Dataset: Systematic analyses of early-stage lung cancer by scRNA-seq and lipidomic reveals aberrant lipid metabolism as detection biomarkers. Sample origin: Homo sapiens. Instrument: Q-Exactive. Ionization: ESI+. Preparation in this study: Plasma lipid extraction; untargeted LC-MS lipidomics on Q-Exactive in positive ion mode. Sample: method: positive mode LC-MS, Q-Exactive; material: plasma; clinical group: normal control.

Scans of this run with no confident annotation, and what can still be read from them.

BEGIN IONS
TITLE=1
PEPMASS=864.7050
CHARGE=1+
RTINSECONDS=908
67.0552 55 C5H7+
69.0708 44 C5H9+
79.0551 41 C6H7+
81.0707 84 C6H9+
91.0550 38 C7H7+
93.0706 57 C7H9+
95.0863 84 C7H11+
105.0706 45 C8H9+
107.0863 42 C8H11+
109.1018 42 C8H13+
121.1018 38 C9H13+
159.1172 49 C12H15+
367.3368 100 C27H43+
399.3626 58 C28H47O+
END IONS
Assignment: Ion formula probably C55H94NO6+. (p = 0.57)

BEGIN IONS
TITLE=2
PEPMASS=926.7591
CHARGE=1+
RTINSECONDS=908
67.0552 66 C5H7+
69.0708 46 C5H9+
71.0865 33 C5H11+
81.0707 100 C6H9+
83.0864 52 C6H11+
88.1129 99 C5H14N+
95.0863 91 C7H11+
107.0862 30 C8H11+
109.1019 48 C8H13+
313.2750 43 C19H37O3+
399.3640 33 C28H47O+
575.5068 57 C37H67O4+
629.4901 36
653.4927 77 C45H65O3+
END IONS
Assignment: Ion formula probably C61H100NO5+. This ion alone may not settle the call. (p = 0.54)

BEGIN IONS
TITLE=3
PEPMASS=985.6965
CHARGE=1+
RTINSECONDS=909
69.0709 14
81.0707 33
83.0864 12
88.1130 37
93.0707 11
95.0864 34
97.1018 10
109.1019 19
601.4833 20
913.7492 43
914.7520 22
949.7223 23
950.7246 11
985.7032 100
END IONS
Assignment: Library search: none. Formula: undetermined. Losses from the precursor: HCl to 949.7223. Low-mass fragments fit 109.1019 C8H13+, 97.1018 C7H13+, 95.0864 C7H11+, 93.0707 C7H9+, 88.1130 C5H14N+, 83.0864 C6H11+, 81.0707 C6H9+, 69.0709 C5H9+.

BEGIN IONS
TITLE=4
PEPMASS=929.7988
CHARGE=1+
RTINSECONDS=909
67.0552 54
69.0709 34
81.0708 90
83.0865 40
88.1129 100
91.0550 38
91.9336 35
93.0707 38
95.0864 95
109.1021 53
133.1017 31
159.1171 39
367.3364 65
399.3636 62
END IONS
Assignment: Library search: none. Formula: undetermined. Low-mass fragments fit 109.1021 C8H13+, 95.0864 C7H11+, 93.0707 C7H9+, 91.0550 C7H7+, 88.1129 C5H14N+, 83.0865 C6H11+, 81.0708 C6H9+, 69.0709 C5H9+, 67.0552 C5H7+.

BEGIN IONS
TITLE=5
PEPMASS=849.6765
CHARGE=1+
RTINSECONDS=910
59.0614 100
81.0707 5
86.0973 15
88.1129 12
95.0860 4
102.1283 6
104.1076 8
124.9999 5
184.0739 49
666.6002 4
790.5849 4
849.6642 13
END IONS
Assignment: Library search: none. Formula: undetermined. Low-mass fragments fit 104.1076 C5H14NO+, 102.1283 C6H16N+, 88.1129 C5H14N+, 86.0973 C5H12N+, 59.0614 C2H7N2+.

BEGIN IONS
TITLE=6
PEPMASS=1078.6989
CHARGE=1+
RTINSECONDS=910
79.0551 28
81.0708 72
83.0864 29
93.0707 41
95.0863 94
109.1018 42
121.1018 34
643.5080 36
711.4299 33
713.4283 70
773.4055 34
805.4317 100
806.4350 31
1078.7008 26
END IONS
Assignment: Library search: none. Formula: undetermined. Low-mass fragments fit 121.1018 C9H13+, 109.1018 C8H13+, 95.0863 C7H11+, 93.0707 C7H9+, 83.0864 C6H11+, 81.0708 C6H9+, 79.0551 C6H7+.

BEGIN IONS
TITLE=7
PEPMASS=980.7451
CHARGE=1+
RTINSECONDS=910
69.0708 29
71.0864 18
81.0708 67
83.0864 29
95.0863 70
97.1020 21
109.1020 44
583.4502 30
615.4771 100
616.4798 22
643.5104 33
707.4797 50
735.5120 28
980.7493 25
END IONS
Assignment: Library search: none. Formula: undetermined. Low-mass fragments fit 109.1020 C8H13+, 97.1020 C7H13+, 95.0863 C7H11+, 83.0864 C6H11+, 81.0708 C6H9+, 71.0864 C5H11+, 69.0708 C5H9+.

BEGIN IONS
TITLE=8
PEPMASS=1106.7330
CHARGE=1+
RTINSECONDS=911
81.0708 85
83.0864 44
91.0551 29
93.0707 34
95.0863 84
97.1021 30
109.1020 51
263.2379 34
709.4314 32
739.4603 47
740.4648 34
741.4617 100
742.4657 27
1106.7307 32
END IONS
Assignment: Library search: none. Formula: undetermined. Low-mass fragments fit 109.1020 C8H13+, 97.1021 C7H13+, 95.0863 C7H11+, 93.0707 C7H9+, 91.0551 C7H7+, 83.0864 C6H11+, 81.0708 C6H9+.

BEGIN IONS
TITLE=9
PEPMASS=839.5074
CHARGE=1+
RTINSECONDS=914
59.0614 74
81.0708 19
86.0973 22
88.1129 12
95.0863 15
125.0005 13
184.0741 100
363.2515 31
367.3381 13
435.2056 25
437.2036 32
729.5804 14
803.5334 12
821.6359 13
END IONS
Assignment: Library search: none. Formula: undetermined. Losses from the precursor: HCl to 803.5334. Low-mass fragments fit 95.0863 C7H11+, 88.1129 C5H14N+, 86.0973 C5H12N+, 81.0708 C6H9+, 59.0614 C2H7N2+.

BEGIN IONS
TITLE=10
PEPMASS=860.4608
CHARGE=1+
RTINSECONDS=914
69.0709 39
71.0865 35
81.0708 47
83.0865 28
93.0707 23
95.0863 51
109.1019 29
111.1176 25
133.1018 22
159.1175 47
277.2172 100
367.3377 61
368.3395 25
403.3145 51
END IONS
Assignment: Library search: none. Formula: undetermined. Low-mass fragments fit 159.1175 C12H15+, 133.1018 C10H13+, 111.1176 C8H15+, 109.1019 C8H13+, 95.0863 C7H11+, 93.0707 C7H9+, 83.0865 C6H11+, 81.0708 C6H9+, 71.0865 C5H11+, 69.0709 C5H9+.

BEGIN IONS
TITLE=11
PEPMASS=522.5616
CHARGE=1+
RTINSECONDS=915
57.0709 3 C4H9+
58.0598 1
58.0630 5
71.0865 2 C5H11+
85.1019 1 C6H13+
88.1130 2 C5H14N+
91.9318 2
102.0923 2 C5H12NO+
184.0745 1
270.2800 10 C17H36NO+
271.2836 2
284.3318 4 C19H42N+
298.3123 1 C19H40NO+
522.5627 100 C35H72NO+ precursor
END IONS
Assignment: Likely formula C35H71NO ([M+H]+, ion C35H72NO+). (p = 0.78).
Possible structures for C35H71NO [M+H]+ (probability): CCCCCCCCCCCCCCCCCCN(C)C(=O)CCCCCCCCCCCCCCC (in silico) 18%; N-octadecylheptadecanamide, CCCCCCCCCCCCCCCCCCNC(=O)CCCCCCCCCCCCCCCC 3%; other 79%

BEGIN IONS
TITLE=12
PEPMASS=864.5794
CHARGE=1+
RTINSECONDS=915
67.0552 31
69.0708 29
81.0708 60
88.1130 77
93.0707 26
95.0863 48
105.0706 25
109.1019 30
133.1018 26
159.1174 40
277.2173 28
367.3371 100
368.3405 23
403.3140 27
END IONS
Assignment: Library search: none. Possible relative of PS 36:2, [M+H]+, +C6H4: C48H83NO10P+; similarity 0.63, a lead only. Formula: undetermined. Low-mass fragments fit 133.1018 C10H13+, 109.1019 C8H13+, 105.0706 C8H9+, 95.0863 C7H11+, 93.0707 C7H9+, 88.1130 C5H14N+, 81.0708 C6H9+, 69.0708 C5H9+, 67.0552 C5H7+.

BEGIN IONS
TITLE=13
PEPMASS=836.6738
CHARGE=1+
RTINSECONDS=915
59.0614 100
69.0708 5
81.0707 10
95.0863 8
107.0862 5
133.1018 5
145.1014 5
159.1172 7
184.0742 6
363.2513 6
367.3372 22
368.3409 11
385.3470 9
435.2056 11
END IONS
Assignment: Ion formula probably C51H91NNaO6+. This ion alone may not settle the call. Much of the strong signal is not assigned to this ion.

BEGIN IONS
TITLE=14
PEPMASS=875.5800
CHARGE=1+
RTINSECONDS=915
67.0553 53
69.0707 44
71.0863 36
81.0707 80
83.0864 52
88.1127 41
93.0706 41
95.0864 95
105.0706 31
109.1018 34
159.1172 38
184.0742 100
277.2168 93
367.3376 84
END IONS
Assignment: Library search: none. Formula: undetermined. Low-mass fragments fit 109.1018 C8H13+, 105.0706 C8H9+, 95.0864 C7H11+, 93.0706 C7H9+, 88.1127 C5H14N+, 83.0864 C6H11+, 81.0707 C6H9+, 71.0863 C5H11+, 69.0707 C5H9+, 67.0553 C5H7+.

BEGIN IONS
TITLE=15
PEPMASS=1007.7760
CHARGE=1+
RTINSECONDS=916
81.0708 100 C6H9+
83.0864 33 C6H11+
88.1129 29 C5H14N+
93.0708 36 C7H9+
95.0864 82 C7H11+
107.0862 24 C8H11+
109.1019 51 C8H13+
261.2213 24 C18H29O+
641.4926 59
642.4966 25
643.5056 69
644.5094 25
733.4962 42
734.5031 27
END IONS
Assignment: Ion formula probably C65H103N2O6+. This ion alone may not settle the call. (p = 0.54)

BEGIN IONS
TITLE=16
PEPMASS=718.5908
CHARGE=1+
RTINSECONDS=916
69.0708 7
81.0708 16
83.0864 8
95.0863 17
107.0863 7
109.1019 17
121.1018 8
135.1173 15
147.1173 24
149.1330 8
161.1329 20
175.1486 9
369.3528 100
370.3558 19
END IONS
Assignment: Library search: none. Formula: undetermined. Low-mass fragments fit 121.1018 C9H13+, 109.1019 C8H13+, 107.0863 C8H11+, 95.0863 C7H11+, 83.0864 C6H11+, 81.0708 C6H9+, 69.0708 C5H9+.

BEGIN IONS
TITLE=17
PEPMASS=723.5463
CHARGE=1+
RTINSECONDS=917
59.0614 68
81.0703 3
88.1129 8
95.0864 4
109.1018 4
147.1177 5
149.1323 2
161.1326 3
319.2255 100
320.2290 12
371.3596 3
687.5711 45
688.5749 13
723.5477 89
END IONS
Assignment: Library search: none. Formula: undetermined. Losses from the precursor: HCl to 687.5711. Low-mass fragments fit 147.1177 C11H15+, 88.1129 C5H14N+, 59.0614 C2H7N2+.

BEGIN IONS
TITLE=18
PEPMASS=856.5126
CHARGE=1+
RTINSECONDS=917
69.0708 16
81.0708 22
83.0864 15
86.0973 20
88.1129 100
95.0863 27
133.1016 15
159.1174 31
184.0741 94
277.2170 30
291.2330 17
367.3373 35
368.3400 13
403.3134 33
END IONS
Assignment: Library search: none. Formula: undetermined. Low-mass fragments fit 95.0863 C7H11+, 88.1129 C5H14N+, 86.0973 C5H12N+, 83.0864 C6H11+, 81.0708 C6H9+, 69.0708 C5H9+.

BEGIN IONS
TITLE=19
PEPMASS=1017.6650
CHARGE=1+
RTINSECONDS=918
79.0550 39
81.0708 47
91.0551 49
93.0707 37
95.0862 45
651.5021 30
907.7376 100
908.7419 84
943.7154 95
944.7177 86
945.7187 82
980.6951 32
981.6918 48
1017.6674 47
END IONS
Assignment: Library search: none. Formula: undetermined. Losses from the precursor: HCl to 981.6918. Low-mass fragments fit 95.0862 C7H11+, 93.0707 C7H9+, 91.0551 C7H7+, 81.0708 C6H9+, 79.0550 C6H7+.

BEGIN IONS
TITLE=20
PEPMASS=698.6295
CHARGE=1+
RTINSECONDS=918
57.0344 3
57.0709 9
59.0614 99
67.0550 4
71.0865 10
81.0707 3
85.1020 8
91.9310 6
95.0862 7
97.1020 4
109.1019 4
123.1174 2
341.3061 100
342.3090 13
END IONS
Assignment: Ion formula probably C42H84NO6+. Much of the strong signal is not assigned to this ion.

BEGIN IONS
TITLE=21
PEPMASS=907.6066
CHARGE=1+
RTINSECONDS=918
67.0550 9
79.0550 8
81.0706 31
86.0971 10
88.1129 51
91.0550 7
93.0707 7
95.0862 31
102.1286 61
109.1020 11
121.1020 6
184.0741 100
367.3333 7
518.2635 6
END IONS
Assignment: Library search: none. Formula: undetermined. Low-mass fragments fit 121.1020 C9H13+, 109.1020 C8H13+, 102.1286 C6H16N+, 95.0862 C7H11+, 93.0707 C7H9+, 91.0550 C7H7+, 88.1129 C5H14N+, 86.0971 C5H12N+, 81.0706 C6H9+, 79.0550 C6H7+, 67.0550 C5H7+.

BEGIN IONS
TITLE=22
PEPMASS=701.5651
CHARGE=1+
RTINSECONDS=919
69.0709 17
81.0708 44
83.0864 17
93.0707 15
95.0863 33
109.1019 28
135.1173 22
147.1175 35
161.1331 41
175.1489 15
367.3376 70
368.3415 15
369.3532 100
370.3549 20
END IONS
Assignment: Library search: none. Formula: undetermined. Low-mass fragments fit 147.1175 C11H15+, 109.1019 C8H13+, 95.0863 C7H11+, 93.0707 C7H9+, 83.0864 C6H11+, 81.0708 C6H9+, 69.0709 C5H9+.

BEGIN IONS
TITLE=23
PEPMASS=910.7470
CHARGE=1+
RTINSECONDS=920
67.0552 41 C5H7+
69.0708 19 C5H9+
79.0551 16 C6H7+
81.0708 48 C6H9+
83.0864 12 C6H11+
88.1129 100
93.0706 23 C7H9+
95.0863 50 C7H11+
102.1284 12
109.1018 18 C8H13+
121.1016 14 C9H13+
599.5059 80 C39H67O4+
600.5071 18
601.5204 30 C39H69O4+
END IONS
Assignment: Ion formula probably C57H100NO7+. This scan alone may not settle the call. (p = 0.87)

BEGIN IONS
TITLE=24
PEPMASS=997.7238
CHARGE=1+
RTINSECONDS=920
79.0552 10 C6H7+
81.0708 17 C6H9+
83.0864 5 C6H11+
91.0551 12 C7H7+
93.0707 9 C7H9+
95.0863 13 C7H11+
105.0708 6 C8H9+
107.0864 5 C8H11+
109.1019 7 C8H13+
119.0862 6 C9H11+
121.1015 5 C9H13+
131.0862 5 C10H11+
669.4875 8
997.7285 100 C65H98NaO6+ precursor
END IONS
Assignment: Ion formula probably C65H98NaO6+.

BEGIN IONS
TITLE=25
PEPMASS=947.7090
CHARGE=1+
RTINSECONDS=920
67.0552 11 C5H7+
74.0974 5
79.0551 7 C6H7+
81.0709 12 C6H9+
88.1129 8
91.0550 7 C7H7+
93.0709 10 C7H9+
95.0864 11 C7H11+
102.1285 39
105.0708 5 C8H9+
107.0864 5 C8H11+
109.1020 6 C8H13+
121.1019 4 C9H13+
947.7125 100 C61H96NaO6+ precursor
END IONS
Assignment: Ion formula C61H96NaO6+; adduct and structure open. Likely class: Glycerolipids. This ion alone may not settle the call. (p = 0.98)

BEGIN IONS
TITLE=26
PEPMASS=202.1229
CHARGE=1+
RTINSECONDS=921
145.0882 1
173.0840 2
174.0918 46 C11H12NO+ loss of C2H4
175.0953 4
202.1232 100 C13H16NO+ precursor
END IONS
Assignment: Tentatively 6-ethoxy-2,4-dimethylquinoline, CCOc1ccc2nc(C)cc(C)c2c1 (C13H15NO, [M+H]+). (p = 0.67).
Possible structures for C13H15NO [M+H]+ (probability): 6-ethoxy-2,4-dimethylquinoline, CCOc1ccc2nc(C)cc(C)c2c1 67%; other 33%

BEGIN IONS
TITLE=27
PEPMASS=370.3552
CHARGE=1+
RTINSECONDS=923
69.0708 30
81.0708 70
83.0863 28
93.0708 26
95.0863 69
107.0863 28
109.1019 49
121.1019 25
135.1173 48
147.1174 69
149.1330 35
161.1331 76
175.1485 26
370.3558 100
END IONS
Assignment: Ion formula C27H45+; adduct and structure open. Likely class: Steroids and steroid derivatives. The selected precursor is its M+1 isotope peak. (p = 0.98)

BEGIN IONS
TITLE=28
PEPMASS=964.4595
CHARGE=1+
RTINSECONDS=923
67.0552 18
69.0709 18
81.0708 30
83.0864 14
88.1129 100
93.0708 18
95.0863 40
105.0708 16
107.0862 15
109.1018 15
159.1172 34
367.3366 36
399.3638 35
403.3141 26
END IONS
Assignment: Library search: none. Formula: undetermined. Low-mass fragments fit 109.1018 C8H13+, 107.0862 C8H11+, 105.0708 C8H9+, 95.0863 C7H11+, 93.0708 C7H9+, 88.1129 C5H14N+, 83.0864 C6H11+, 81.0708 C6H9+, 69.0709 C5H9+, 67.0552 C5H7+.

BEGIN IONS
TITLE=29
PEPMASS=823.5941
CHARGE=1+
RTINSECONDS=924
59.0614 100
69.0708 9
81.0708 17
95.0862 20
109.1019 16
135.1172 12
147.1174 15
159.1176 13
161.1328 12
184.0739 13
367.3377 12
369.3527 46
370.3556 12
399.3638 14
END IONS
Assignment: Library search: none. Formula: undetermined. Low-mass fragments fit 159.1176 C12H15+, 109.1019 C8H13+, 95.0862 C7H11+, 81.0708 C6H9+, 69.0708 C5H9+, 59.0614 C2H7N2+.
